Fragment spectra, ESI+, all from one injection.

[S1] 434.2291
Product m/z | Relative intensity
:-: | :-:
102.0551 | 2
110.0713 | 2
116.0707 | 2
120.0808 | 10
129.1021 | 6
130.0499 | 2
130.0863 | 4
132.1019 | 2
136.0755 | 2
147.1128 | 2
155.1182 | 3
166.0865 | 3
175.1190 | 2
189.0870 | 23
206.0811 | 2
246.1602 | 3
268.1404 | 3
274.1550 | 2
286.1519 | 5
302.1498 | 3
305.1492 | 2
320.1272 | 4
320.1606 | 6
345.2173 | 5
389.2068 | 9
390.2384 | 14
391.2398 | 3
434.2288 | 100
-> Ion formula probably C22H32N3O6+. Estimated probability 0.59. Retention 2.0 min.
Peak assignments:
- m/z 434.2288 precursor
- m/z 390.2384 C21H32N3O4+ (loss of CO2)
- m/z 389.2068 C21H29N2O5+ (loss of CH3NO)
- m/z 345.2173 C20H29N2O3+ (loss of C2H3NO3)
- m/z 320.1606 C16H22N3O4+
- m/z 320.1272 C20H18NO3+
- m/z 305.1492 C16H21N2O4+
- m/z 302.1498 C16H20N3O3+
- m/z 286.1519 C13H22N2O5+•
- m/z 274.1550 C15H20N3O2+
- m/z 246.1602 C14H20N3O+
- m/z 206.0811 C11H12NO3+
- m/z 189.0870 C7H13N2O4+
- m/z 166.0865 C9H12NO2+
- m/z 155.1182 C8H15N2O+
- m/z 147.1128 C6H15N2O2+
- m/z 136.0755 C8H10NO+
- m/z 132.1019 C6H14NO2+
- m/z 130.0863 C6H12NO2+
- m/z 130.0499 C5H8NO3+
- m/z 129.1021 C6H13N2O+
- m/z 116.0707 C5H10NO2+
- m/z 110.0713 C5H8N3+
- m/z 102.0551 C4H8NO2+

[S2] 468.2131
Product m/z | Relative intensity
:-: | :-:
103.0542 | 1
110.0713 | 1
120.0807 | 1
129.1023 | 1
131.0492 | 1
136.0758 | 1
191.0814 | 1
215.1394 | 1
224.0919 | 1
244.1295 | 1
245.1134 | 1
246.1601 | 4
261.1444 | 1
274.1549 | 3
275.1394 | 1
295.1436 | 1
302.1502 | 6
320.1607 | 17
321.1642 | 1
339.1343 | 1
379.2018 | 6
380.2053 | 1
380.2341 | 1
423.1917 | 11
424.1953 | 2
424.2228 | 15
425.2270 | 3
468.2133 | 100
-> Tentative formulas, best first: C25H30N3O6+ (score 0.63, explains 88%). If right, neutral C25H29N3O6, [M+H]+. If C25H30N3O6+: fragments: 424.2228 C24H30N3O4+, 423.1917 C24H27N2O5+, 380.2341 C23H30N3O2+, 379.2018 C23H27N2O3+, 339.1343 C19H19N2O4+, 320.1607 C16H22N3O4+, 302.1502 C16H20N3O3+, 295.1436 C18H19N2O2+, 275.1394 C15H19N2O3+, 274.1549 C15H20N3O2+, 261.1444 C11H21N2O5+, 246.1601 C14H20N3O+, 245.1134 C10H17N2O5+, 224.0919 C11H14NO4+, 215.1394 C10H19N2O3+, 191.0814 C10H11N2O2+, 136.0758 C8H10NO+, 129.1023 C6H13N2O+, 110.0713 C5H8N3+, 103.0542 C8H7+. Neutral losses: CO2 to 424.2228, CH3NO to 423.1917. Retention 2.2 min.

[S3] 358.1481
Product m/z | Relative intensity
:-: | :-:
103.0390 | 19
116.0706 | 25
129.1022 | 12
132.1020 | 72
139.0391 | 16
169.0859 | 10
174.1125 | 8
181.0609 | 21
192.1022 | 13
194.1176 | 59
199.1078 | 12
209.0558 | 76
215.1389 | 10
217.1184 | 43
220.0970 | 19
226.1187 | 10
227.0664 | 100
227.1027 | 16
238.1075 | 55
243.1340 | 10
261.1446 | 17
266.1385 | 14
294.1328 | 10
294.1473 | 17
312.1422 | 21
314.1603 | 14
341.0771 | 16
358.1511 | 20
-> Ion formula probably C16H24NO8+. Retention 2.1 min.

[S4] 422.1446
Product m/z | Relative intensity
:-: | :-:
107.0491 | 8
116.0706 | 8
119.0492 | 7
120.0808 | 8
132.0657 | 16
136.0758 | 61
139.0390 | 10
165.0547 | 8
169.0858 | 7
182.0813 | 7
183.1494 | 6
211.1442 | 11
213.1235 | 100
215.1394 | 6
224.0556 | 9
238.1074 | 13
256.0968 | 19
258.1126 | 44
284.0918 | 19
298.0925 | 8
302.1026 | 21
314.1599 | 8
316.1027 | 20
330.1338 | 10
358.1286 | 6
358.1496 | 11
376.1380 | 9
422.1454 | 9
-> Ion formula probably C20H24NO9+. This ion alone may not settle the call. Estimated probability 0.68. Retention 2.2 min.
Peak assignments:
- m/z 422.1454 precursor
- m/z 376.1380 C19H22NO7+ (loss of CH2O2)
- m/z 358.1286 C19H20NO6+ (loss of CH2O2 + H2O)
- m/z 330.1338 C18H20NO5+ (loss of C2H4O4)
- m/z 316.1027 C13H18NO8+
- m/z 302.1026 C16H16NO5+
- m/z 298.0925 C13H16NO7+
- m/z 284.0918 C16H14NO4+
- m/z 258.1126 C15H16NO3+
- m/z 256.0968 C15H14NO3+
- m/z 238.1074 C12H16NO4+
- m/z 224.0556 C10H10NO5+
- m/z 182.0813 C9H12NO3+
- m/z 169.0858 C9H13O3+
- m/z 165.0547 C9H9O3+
- m/z 139.0390 C7H7O3+
- m/z 136.0758 C8H10NO+
- m/z 132.0657 C5H10NO3+
- m/z 119.0492 C8H7O+
- m/z 116.0706 C5H10NO2+
- m/z 107.0491 C7H7O+

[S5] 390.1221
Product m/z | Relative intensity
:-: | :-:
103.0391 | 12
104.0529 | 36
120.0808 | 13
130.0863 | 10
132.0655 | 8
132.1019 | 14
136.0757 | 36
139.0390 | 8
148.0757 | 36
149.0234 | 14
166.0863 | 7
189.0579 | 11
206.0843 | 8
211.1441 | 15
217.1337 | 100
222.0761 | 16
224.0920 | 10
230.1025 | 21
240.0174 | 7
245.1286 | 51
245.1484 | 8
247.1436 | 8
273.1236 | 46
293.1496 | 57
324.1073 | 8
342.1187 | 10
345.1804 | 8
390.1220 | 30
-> Ion formula probably C19H21ClN3O4+. Estimated probability 0.54. Retention 2.3 min.
Peak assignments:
- m/z 390.1220 precursor
- m/z 273.1236 C15H17N2O3+
- m/z 247.1436 C14H19N2O2+
- m/z 245.1286 C14H17N2O2+
- m/z 240.0174 C9H7ClN3O3+
- m/z 224.0920 C11H14NO4+
- m/z 222.0761 C11H12NO4+
- m/z 217.1337 C13H17N2O+
- m/z 166.0863 C9H12NO2+
- m/z 149.0234 C8H5O3+
- m/z 148.0757 C9H10NO+
- m/z 139.0390 C7H7O3+
- m/z 136.0757 C8H10NO+
- m/z 132.1019 C6H14NO2+
- m/z 132.0655 C5H10NO3+
- m/z 130.0863 C6H12NO2+
- m/z 103.0391 C4H7O3+

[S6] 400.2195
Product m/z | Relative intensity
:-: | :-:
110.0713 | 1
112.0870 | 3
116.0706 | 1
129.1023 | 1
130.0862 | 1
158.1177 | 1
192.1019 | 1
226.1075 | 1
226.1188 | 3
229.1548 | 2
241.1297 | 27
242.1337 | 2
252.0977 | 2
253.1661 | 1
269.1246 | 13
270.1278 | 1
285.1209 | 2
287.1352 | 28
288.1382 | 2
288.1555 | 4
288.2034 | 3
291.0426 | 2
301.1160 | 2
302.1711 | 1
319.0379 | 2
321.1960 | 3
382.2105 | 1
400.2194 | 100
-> Ion formula probably C17H30N5O6+. This ion alone may not settle the call. Estimated probability 0.77. Retention 2.1 min.
Peak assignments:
- m/z 400.2194 precursor
- m/z 288.2034 C12H26N5O3+
- m/z 288.1555 C12H22N3O5+
- m/z 287.1352 C11H19N4O5+
- m/z 269.1246 C11H17N4O4+
- m/z 252.0977 C11H14N3O4+
- m/z 241.1297 C10H17N4O3+
- m/z 229.1548 C11H21N2O3+
- m/z 226.1188 C10H16N3O3+
- m/z 129.1023 C6H13N2O+
- m/z 112.0870 C5H10N3+
- m/z 110.0713 C5H8N3+

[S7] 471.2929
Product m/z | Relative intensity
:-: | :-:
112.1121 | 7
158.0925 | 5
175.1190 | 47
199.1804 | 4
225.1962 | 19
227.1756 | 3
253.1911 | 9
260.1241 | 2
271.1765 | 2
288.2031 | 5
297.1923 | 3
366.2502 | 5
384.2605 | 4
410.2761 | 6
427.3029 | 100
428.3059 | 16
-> Neutral losses: CO2 to 427.3029. By mass alone: 112.1121 C7H14N+. Retention 2.3 min.

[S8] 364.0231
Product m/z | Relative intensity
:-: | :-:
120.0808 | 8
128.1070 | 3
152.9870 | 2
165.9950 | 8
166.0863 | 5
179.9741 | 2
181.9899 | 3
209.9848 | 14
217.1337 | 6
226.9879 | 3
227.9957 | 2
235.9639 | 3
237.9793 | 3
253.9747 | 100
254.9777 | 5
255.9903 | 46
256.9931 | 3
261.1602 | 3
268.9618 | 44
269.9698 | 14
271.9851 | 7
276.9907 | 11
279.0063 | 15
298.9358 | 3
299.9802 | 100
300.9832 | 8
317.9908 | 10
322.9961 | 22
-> Probably not a sample metabolite as such: iron adduct ion, FeC15H16O7+. Estimated probability 0.68. Retention 2.3 min.

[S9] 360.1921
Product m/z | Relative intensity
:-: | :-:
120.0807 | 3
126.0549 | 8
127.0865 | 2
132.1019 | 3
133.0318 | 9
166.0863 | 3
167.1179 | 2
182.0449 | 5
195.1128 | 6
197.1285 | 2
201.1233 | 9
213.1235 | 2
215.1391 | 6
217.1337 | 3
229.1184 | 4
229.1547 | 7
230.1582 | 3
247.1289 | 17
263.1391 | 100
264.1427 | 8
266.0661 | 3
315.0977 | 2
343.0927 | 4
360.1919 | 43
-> [M+H]+ of C19H25N3O4; a weak lead is Pro-Pro-Phe, O=C(O)C(Cc1ccccc1)NC(=O)C1CCCN1C(=O)C1CCCN1 or something close to it. Estimated probability 0.52. Retention 2.3 min.
Peak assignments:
- m/z 360.1919 precursor
- m/z 263.1391 C14H19N2O3+ (loss of C5H7NO)
- m/z 229.1547 C11H21N2O3+
- m/z 229.1184 C10H17N2O4+
- m/z 215.1391 C10H19N2O3+
- m/z 201.1233 C9H17N2O3+
- m/z 195.1128 C10H15N2O2+
- m/z 182.0449 C8H8NO4+
- m/z 126.0549 C6H8NO2+
Ranked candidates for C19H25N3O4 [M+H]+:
- Pro-Pro-Phe, O=C(O)C(Cc1ccccc1)NC(=O)C1CCCN1C(=O)C1CCCN1, p=0.52
- Pro-Phe-Pro, O=C(NC(Cc1ccccc1)C(=O)N1CCCC1C(=O)O)C1CCCN1, p=0.07
- Phe-Pro-Pro, NC(Cc1ccccc1)C(=O)N1CCCC1C(=O)N1CCCC1C(=O)O, p=0.03
- other, p=0.38

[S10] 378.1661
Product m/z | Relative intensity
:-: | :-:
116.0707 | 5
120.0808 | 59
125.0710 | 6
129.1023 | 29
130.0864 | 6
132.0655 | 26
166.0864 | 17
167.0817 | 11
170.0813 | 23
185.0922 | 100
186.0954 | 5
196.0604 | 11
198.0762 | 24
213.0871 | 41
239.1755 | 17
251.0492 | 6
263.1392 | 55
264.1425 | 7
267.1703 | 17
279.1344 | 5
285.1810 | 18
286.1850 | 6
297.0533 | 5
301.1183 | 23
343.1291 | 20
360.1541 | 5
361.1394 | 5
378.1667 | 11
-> [M+H]+ of C18H23N3O6; a weak lead is Asp-Pro-Phe, NC(CC(=O)O)C(=O)N1CCCC1C(=O)NC(Cc1ccccc1)C(=O)O or something close to it. Estimated probability 0.52. Retention 2.1 min.
Peak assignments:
- m/z 378.1667 precursor
- m/z 361.1394 C18H21N2O6+ (loss of NH3)
- m/z 343.1291 C18H19N2O5+ (loss of H2O + NH3)
- m/z 301.1183 C16H17N2O4+ (loss of C2H7NO2)
- m/z 279.1344 C14H19N2O4+ (loss of C4H5NO2)
- m/z 263.1392 C14H19N2O3+
- m/z 213.0871 C9H13N2O4+
- m/z 198.0762 C9H12NO4+
- m/z 196.0604 C9H10NO4+
- m/z 185.0922 C8H13N2O3+
- m/z 170.0813 C8H12NO3+
- m/z 167.0817 C8H11N2O2+
- m/z 166.0864 C9H12NO2+
- m/z 132.0655 C5H10NO3+
- m/z 130.0864 C6H12NO2+
- m/z 129.1023 C6H13N2O+
- m/z 125.0710 C6H9N2O+
- m/z 116.0707 C5H10NO2+
Ranked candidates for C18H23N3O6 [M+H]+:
- Asp-Pro-Phe, NC(CC(=O)O)C(=O)N1CCCC1C(=O)NC(Cc1ccccc1)C(=O)O, p=0.27
- other, p=0.73

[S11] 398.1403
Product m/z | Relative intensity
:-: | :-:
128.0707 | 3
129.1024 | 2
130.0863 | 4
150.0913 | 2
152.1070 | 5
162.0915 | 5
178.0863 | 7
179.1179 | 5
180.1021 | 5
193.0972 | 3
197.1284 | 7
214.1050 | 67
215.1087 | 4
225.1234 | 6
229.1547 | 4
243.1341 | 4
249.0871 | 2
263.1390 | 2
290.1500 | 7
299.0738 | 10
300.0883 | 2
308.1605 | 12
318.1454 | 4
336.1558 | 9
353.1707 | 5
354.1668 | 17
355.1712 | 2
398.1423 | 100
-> Ion formula probably C16H25NNaO9+. This scan alone may not settle the call. Estimated probability 0.64. Retention 2.3 min.
Peak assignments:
- m/z 398.1423 precursor
- m/z 299.0738 C11H16NaO8+ (loss of C5H9NO)
- m/z 290.1500 C15H23NaO4+•
- m/z 214.1050 C8H17NNaO4+
- m/z 180.1021 C10H14NO2+
- m/z 178.0863 C10H12NO2+
- m/z 162.0915 C10H12NO+
- m/z 152.1070 C9H14NO+
- m/z 130.0863 C6H12NO2+

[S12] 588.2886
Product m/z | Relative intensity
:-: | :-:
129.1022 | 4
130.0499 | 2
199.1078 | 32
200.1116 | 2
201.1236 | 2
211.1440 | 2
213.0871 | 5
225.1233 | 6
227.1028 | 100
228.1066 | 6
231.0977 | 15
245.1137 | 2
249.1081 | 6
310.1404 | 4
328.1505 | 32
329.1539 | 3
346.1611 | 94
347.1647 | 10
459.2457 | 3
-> [M+H]+ of C25H41N5O11; a weak lead is CC(C)CC(N)C(=O)N1CCCC1C(=O)NC(CCC(=O)O)C(=O)NC(C(=O)NC(CCC(=O)O)C(=O)O)C(C)O or something close to it. Estimated probability 0.51. Retention 2.4 min.
Peak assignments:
- m/z 346.1611 C14H24N3O7+
- m/z 328.1505 C14H22N3O6+
- m/z 310.1404 C14H20N3O5+
- m/z 249.1081 C9H17N2O6+
- m/z 231.0977 C9H15N2O5+
- m/z 227.1028 C10H15N2O4+
- m/z 225.1233 C11H17N2O3+
- m/z 213.0871 C9H13N2O4+
- m/z 199.1078 C9H15N2O3+
- m/z 129.1022 C6H13N2O+

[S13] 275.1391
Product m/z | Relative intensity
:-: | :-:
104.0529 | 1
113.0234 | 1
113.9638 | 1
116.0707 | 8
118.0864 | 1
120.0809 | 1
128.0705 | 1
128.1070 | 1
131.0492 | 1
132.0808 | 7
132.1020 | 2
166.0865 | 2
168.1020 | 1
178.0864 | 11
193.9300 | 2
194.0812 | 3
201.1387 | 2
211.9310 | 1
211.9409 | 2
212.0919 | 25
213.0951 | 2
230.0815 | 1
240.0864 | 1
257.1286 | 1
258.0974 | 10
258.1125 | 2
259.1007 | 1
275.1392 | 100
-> Ion formula probably C15H19N2O3+. This scan alone may not settle the call. Retention 2.2 min.

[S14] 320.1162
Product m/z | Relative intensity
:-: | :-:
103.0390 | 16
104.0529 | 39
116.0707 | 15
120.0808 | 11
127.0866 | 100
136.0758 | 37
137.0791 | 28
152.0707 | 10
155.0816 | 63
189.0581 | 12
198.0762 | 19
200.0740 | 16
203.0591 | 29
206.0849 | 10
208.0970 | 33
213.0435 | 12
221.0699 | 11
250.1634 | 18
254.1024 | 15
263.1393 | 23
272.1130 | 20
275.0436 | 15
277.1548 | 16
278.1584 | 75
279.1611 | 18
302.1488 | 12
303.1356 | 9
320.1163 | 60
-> Neutral losses: CH4S to 272.1130. By mass alone: 155.0816 C7H11N2O2+, 152.0707 C8H10NO2+, 136.0758 C8H10NO+, 127.0866 C6H11N2O+, 116.0707 C5H10NO2+, 103.0390 C4H7O3+. Retention 2.2 min.

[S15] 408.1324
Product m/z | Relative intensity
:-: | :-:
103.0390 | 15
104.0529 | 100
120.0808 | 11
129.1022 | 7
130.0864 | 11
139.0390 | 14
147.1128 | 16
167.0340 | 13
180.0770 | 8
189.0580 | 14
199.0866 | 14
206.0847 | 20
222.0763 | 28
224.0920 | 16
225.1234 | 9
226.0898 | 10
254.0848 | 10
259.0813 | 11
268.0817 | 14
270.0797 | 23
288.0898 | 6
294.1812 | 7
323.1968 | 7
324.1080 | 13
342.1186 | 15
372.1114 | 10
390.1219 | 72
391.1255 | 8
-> Probably not a sample metabolite as such: calcium adduct ion, CaC16H24N4O6+. Estimated probability 0.57. Retention 2.3 min.

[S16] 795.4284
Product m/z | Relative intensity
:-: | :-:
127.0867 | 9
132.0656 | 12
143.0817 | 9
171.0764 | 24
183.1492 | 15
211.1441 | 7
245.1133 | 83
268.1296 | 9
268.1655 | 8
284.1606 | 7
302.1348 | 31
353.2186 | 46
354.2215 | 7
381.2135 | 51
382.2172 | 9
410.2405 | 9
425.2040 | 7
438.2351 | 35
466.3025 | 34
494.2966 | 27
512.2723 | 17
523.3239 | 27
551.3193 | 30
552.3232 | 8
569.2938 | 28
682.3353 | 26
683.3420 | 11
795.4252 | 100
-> By mass alone: 171.0764 C7H11N2O3+, 143.0817 C6H11N2O2+, 132.0656 C5H10NO3+, 127.0867 C6H11N2O+. Retention 2.3 min.

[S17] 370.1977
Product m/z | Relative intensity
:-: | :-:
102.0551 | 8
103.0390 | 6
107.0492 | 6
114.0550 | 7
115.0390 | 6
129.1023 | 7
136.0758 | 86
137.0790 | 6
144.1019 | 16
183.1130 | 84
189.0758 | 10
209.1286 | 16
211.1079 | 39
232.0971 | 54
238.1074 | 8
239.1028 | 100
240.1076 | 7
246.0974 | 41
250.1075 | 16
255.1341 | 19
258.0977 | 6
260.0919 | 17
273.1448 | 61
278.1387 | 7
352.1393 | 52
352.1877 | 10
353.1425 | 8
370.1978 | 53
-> Ion formula probably C17H28N3O6+. Estimated probability 0.81. Retention 2.2 min.
Peak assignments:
- m/z 370.1978 precursor
- m/z 352.1877 C17H26N3O5+ (loss of H2O)
- m/z 278.1387 C15H20NO4+ (loss of C2H8N2O2)
- m/z 273.1448 C12H21N2O5+ (loss of C5H7NO)
- m/z 260.0919 C14H14NO4+
- m/z 258.0977 C11H16NO6+
- m/z 255.1341 C12H19N2O4+
- m/z 250.1075 C13H16NO4+
- m/z 246.0974 C10H16NO6+
- m/z 239.1028 C11H15N2O4+
- m/z 238.1074 C12H16NO4+
- m/z 211.1079 C10H15N2O3+
- m/z 209.1286 C11H17N2O2+
- m/z 189.0758 C8H13O5+
- m/z 183.1130 C9H15N2O2+
- m/z 144.1019 C7H14NO2+
- m/z 136.0758 C8H10NO+
- m/z 129.1023 C6H13N2O+
- m/z 115.0390 C5H7O3+
- m/z 114.0550 C5H8NO2+
- m/z 107.0492 C7H7O+
- m/z 103.0390 C4H7O3+
- m/z 102.0551 C4H8NO2+

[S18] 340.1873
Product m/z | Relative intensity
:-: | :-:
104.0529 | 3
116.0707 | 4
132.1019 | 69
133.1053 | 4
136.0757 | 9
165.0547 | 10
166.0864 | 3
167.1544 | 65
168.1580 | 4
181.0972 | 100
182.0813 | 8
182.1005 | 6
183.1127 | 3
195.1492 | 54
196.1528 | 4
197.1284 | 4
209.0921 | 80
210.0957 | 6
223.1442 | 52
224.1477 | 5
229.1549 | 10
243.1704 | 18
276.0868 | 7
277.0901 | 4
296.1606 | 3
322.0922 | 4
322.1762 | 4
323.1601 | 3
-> Ion formula probably C16H26N3O5+. This scan alone may not settle the call. Estimated probability 0.79. Retention 2.3 min.
Peak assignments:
- m/z 322.1762 C16H24N3O4+ (loss of H2O)
- m/z 243.1704 C12H23N2O3+ (loss of C4H3NO2)
- m/z 229.1549 C11H21N2O3+
- m/z 223.1442 C12H19N2O2+
- m/z 209.0921 C10H13N2O3+
- m/z 195.1492 C11H19N2O+
- m/z 182.0813 C9H12NO3+
- m/z 181.0972 C9H13N2O2+
- m/z 167.1544 C10H19N2+
- m/z 165.0547 C9H9O3+
- m/z 136.0757 C8H10NO+
- m/z 132.1019 C6H14NO2+

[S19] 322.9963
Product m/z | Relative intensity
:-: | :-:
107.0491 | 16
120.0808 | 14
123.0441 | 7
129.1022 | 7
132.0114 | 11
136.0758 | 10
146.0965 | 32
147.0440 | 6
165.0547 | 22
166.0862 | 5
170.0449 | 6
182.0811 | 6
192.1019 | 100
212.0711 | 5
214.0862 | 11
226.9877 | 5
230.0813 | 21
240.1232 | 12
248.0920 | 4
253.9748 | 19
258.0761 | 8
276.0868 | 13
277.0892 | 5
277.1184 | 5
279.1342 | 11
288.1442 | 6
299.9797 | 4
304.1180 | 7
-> By mass alone: 107.0491 C7H7O+. Retention 2.3 min.

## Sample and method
Organism or sample type: Pedobacter sp. CF074
Mass spectrometer: Q Exactive
Strain: Pedobacter sp. CF074
Material: culture supernatant
Medium: R2A
Extract: methanol-water (1:1)
Method: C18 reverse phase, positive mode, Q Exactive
Data set: Populus trees 153 microbial isolates
